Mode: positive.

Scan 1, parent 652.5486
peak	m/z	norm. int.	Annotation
1	175.1463	1
2	211.2056	1
3	245.2282	1
4	263.2361	3	C18H31O+
5	353.2682	2	C21H37O4+
6	355.2822	33	C21H39O4+
7	379.2818	5	C23H39O4+
8	381.2954	2
9	407.3143	48	C25H43O4+
10	409.3305	2
11	465.3908	1
12	519.4399	1
13	547.4707	43	C35H63O4+ loss of C4H11NO2
14	575.5067	2	C37H67O4+ loss of C2H7NO2
15	635.5206	1
16	652.5472	100	C39H74NO6+ precursor
ID: Ion formula probably C39H74NO6+. tR 8.0 min.

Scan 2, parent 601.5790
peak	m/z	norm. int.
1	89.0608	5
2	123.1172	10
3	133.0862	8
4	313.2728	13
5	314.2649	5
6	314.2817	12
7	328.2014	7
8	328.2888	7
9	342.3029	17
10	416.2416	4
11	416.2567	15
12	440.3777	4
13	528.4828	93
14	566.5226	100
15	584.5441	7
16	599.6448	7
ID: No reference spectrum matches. No confident formula. Fragments with one fitting formula: 133.0862 C6H13O3+, 123.1172 C9H15+. tR 8.1 min.

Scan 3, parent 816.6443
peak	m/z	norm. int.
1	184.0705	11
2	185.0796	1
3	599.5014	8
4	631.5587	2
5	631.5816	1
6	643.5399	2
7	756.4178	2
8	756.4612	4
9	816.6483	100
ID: Ion formula probably C46H91NO8P+. tR 8.1 min.

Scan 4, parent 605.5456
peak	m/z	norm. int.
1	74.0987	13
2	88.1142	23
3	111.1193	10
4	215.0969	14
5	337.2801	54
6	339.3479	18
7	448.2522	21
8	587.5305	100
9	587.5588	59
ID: Ion formula probably C39H73O4+. This ion alone may not settle the call. tR 8.2 min.

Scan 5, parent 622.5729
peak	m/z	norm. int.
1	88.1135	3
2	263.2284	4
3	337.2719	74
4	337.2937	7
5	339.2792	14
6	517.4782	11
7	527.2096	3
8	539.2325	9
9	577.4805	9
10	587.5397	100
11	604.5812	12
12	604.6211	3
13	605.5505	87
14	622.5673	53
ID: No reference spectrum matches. Formula candidates: C39H76NO4+ (52% of fragment height). Losses from the precursor: NH3 to 605.5505, H2O + NH3 to 587.5397. tR 8.2 min.

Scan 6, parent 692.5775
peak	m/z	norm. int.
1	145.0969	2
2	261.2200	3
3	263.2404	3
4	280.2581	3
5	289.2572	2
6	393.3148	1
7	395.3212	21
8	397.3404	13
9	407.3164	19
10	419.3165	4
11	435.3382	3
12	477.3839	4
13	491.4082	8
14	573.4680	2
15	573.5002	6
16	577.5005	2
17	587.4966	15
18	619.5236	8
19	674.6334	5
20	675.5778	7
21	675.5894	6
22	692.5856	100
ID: Ion formula probably C42H78NO6+. This scan alone may not settle the call. tR 8.4 min.

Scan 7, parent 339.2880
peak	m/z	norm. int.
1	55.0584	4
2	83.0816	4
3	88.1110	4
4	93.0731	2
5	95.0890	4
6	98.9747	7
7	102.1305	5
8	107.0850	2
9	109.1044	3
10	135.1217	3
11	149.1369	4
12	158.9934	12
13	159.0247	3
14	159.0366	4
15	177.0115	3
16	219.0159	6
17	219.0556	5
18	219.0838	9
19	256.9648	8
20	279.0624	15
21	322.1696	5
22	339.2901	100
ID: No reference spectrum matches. No confident formula. Fragments with one fitting formula: 107.0850 C8H11+. tR 8.4 min.

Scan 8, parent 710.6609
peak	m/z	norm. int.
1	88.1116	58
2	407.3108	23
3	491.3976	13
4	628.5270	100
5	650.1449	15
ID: Ion formula probably C44H88NO5+. This scan alone may not settle the call. tR 8.5 min.

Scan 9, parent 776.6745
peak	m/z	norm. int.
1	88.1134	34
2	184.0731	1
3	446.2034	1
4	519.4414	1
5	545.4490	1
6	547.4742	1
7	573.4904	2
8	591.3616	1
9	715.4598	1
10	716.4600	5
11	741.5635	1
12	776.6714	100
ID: Ion formula C48H90NO6+; adduct and structure open. This scan alone may not settle the call. tR 8.6 min.

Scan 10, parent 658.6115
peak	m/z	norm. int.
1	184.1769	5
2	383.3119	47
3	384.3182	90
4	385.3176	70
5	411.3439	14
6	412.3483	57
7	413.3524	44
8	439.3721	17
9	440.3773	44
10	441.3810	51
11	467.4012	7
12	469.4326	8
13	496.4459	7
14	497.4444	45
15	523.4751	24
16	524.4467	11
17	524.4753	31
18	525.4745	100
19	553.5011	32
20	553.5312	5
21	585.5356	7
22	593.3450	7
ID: Ion formula probably C41H81NNaO3+. This ion alone may not settle the call. tR 8.7 min.

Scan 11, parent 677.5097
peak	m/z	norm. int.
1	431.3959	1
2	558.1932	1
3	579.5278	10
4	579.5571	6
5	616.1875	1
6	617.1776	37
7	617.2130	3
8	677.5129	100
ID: Ion formula probably C39H74KO6+. This ion alone may not settle the call. tR 8.7 min.

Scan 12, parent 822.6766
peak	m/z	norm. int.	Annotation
1	432.2729	2	C25H38NO5+
2	521.3787	14
3	522.4326	2
4	523.3976	20	C31H55O6+
5	523.4362	3	C32H59O5+
6	525.4138	11	C31H57O6+
7	535.4688	3	C34H63O4+
8	549.4499	2	C34H61O5+
9	549.4937	3
10	559.4761	2
11	577.4711	1
12	577.5242	3
13	603.5334	22	C39H71O4+
14	661.5373	5	C41H73O6+ loss of C8H19NO2
15	737.5555	5
16	737.5899	1	C44H81O8+ loss of C5H11N
17	762.4918	3
18	763.5511	2
19	773.6367	7
20	787.6827	3
21	805.6814	2	C49H91NO7+•
22	822.6867	100	C49H92NO8+ precursor
ID: Ion C49H92NO8+, likely [M+NH4]+ of C49H88O8; structure open. This scan alone may not settle the call. tR 8.7 min.

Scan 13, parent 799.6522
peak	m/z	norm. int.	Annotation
1	59.0683	1
2	149.0210	4
3	150.0255	1
4	167.0305	1	C3H7N2O6+
5	167.0424	1
6	279.1503	2	C18H19N2O+
7	391.2797	10	C19H39N2O6+
8	392.2877	15
9	409.3022	1
10	409.3322	2	C25H45O4+
11	509.4514	1
12	593.4286	4
13	714.5573	4	C43H74N2O6+•
14	714.5814	7	C48H76NO3+ loss of CH11NO3
15	763.5598	3
16	781.6451	3	C49H85N2O5+ loss of H2O
17	799.6404	100
ID: Ion formula probably C49H87N2O6+. This ion alone may not settle the call. tR 8.8 min.

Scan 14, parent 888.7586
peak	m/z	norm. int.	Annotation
1	571.4713	12	C37H63O4+
2	573.4844	27	C37H65O4+
3	575.5027	10	C37H67O4+
4	591.4987	4
5	597.4818	6
6	599.5018	21	C39H67O4+
7	601.5104	6
8	835.7158	4
9	853.7240	100	C55H97O6+ loss of H2O + NH3
10	871.7382	7	C55H99O7+ loss of NH3
11	888.7594	59	C55H102NO7+ precursor
ID: Ion C55H102NO7+, likely [M+NH4]+ of C55H98O7; structure open. tR 8.9 min.

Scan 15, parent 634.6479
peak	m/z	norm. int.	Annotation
1	266.2831	24	C18H36N+
2	284.2931	4	C18H38NO+
3	368.3892	9	C24H50NO+
4	616.6348	28
5	634.6480	100	C42H84NO2+ precursor
ID: Ion formula C42H84NO2+; adduct and structure open. tR 9.0 min.

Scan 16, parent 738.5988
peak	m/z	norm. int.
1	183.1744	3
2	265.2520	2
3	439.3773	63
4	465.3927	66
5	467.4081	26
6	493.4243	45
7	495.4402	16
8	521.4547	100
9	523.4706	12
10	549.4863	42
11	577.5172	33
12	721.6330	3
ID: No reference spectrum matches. Formula candidates: C47H80NO5+ (94% of fragment height). tR 9.5 min.

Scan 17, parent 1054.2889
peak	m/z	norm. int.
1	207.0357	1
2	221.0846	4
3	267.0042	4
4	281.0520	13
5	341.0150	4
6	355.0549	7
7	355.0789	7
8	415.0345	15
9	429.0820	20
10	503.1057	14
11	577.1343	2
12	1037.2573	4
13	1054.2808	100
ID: Reads as siloxane background ion. This scan alone may not settle the call. tR 9.9 min.

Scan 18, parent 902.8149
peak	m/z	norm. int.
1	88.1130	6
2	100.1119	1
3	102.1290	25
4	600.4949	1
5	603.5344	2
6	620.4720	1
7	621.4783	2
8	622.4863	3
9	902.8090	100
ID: Ion formula C57H108NO6+; adduct and structure open. This scan alone may not settle the call. tR 9.9 min.

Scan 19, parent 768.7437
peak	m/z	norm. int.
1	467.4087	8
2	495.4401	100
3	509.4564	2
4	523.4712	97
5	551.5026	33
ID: Ion formula C48H98NO5+; adduct and structure open. Some main peaks are unassigned, so the spectrum may be mixed. tR 10.0 min.

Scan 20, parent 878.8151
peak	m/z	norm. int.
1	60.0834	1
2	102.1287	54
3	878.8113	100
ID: Ion formula probably C55H108NO6+. This scan alone may not settle the call. tR 10.0 min.

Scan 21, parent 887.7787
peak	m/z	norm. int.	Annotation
1	59.0641	1
2	263.2370	1	C18H31O+
3	564.5064	1
4	573.4871	2	C37H65O4+
5	575.4984	2	C32H67N2O6+
6	577.5150	1	C32H69N2O6+
7	587.5008	6
8	588.5031	12
9	589.5153	9
10	590.5211	15
11	592.5362	1
12	599.4995	5
13	600.5063	6
14	601.5180	8
15	602.5161	11	C38H68NO4+
16	604.5296	1	C38H70NO4+
17	616.5391	1
18	852.7469	1	C55H98NO5+ loss of H2O + NH3
19	855.7501	1	C54H99N2O5+ loss of CH4O
20	870.7589	8	C55H100NO6+ loss of NH3
21	872.7755	1
22	887.7831	100	C55H103N2O6+ precursor
ID: Ion formula probably C55H103N2O6+. This ion alone may not settle the call. tR 10.2 min.

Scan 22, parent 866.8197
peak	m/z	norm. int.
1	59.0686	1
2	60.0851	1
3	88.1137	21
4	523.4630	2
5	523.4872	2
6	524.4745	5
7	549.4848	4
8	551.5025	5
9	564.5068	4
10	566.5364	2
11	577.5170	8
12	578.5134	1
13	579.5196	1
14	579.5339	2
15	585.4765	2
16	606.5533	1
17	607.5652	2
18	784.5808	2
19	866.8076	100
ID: Ion formula probably C54H108NO6+. This scan alone may not settle the call. tR 10.3 min.

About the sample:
Study design: Study of how chronic exercise training and an acute exercise session affect metabolic risk factors and adipose tissue in overweight adults. Adipose tissue was sampled before and one hour after a 1 h exercise session. Pooled plasma, lipid standards and experiment pools serve as controls.
Run type: pooled QC
Method: QTOF positive mode
Data set: Metabolomics Workbench ST000777 - GNPS - Metabolic Adaptations to Chronic and Acute Exercise in Overweight Adults (ATX-Study) preliminary data
MassIVE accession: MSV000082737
